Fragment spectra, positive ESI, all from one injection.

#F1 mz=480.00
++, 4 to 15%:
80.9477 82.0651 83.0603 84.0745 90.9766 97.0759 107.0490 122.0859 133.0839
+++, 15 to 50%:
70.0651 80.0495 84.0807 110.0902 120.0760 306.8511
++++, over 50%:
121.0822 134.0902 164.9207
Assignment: Reads as inorganic or metal-containing ion. A better scan would help confirm this. RT 74 s.

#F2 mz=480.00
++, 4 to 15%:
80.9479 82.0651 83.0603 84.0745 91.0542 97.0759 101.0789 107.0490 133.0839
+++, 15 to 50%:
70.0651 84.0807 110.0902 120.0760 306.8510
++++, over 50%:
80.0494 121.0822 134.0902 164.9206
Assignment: Reads as inorganic or metal-containing ion. A better scan would help confirm this. RT 74 s.

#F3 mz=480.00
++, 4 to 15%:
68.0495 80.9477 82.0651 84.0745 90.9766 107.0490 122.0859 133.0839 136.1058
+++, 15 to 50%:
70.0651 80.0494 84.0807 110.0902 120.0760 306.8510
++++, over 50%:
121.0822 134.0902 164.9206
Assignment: Reads as inorganic or metal-containing ion. A better scan would help confirm this. RT 73 s.

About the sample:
Source given for the study: Water
Study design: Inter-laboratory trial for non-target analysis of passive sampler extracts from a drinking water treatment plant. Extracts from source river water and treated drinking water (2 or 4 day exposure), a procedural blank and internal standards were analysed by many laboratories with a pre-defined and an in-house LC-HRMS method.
Material: drinking water passive sampler extract
Method: in-house method, reversed-phase LC-HRMS
